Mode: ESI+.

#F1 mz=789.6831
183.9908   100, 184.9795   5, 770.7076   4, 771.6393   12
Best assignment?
Ion formula probably C45H94N2O6P+. This scan alone may not settle the call. It comes off at 23.8 min.

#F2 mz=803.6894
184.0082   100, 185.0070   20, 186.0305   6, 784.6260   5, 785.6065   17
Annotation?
Ion formula probably C46H94N2O6P+. The selected precursor is its M+2 isotope peak. It comes off at 23.9 min.

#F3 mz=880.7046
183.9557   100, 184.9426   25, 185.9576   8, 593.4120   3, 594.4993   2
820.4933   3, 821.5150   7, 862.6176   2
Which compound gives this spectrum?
Ion formula probably C52H97NO7P+. The selected precursor is its M+2 isotope peak. Estimated probability 0.59. It comes off at 23.9 min.

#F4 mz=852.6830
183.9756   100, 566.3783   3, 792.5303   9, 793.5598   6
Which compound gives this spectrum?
Composition C50H95NO7P+; not identified further. This scan alone may not settle the call. It comes off at 23.9 min.

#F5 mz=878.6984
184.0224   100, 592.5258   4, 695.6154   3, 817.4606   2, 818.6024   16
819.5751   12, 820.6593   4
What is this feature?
Ion formula probably C52H97NO7P+. This scan alone may not settle the call. It comes off at 24.0 min.

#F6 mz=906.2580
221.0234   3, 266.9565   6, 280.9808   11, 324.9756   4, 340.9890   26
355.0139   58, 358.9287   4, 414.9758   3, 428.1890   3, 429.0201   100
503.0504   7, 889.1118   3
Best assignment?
Reads as siloxane background ion. This scan alone may not settle the call. Estimated probability 0.93. It comes off at 24.0 min.

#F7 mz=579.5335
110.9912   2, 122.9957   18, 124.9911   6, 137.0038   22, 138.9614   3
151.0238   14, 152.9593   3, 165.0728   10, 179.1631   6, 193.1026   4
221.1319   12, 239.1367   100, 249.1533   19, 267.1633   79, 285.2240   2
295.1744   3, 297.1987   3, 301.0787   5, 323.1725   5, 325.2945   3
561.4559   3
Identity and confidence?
Composition C37H71O4+; not identified further. This scan alone may not settle the call. It comes off at 24.1 min.

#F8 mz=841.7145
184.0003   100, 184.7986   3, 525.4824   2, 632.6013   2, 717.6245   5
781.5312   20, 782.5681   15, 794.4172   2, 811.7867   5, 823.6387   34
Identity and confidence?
Likely the lipid SM 44:2;O2 (C49H97N2O6P, [M+H]+). This scan alone may not settle the call. Estimated probability 0.84. It comes off at 24.1 min.
Fragment ions: 717.6245: C41H86N2O5P+ | 184.0003: C3H7NO6P+

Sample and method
Species: Homo sapiens
Acquired on: LTQ Velos ETD
Study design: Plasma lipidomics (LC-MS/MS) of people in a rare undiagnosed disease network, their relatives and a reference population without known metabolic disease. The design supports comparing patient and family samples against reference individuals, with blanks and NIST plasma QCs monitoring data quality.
Material: blood plasma
Clinical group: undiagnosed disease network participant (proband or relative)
Method: LC-MS/MS lipidomics positive mode
Study: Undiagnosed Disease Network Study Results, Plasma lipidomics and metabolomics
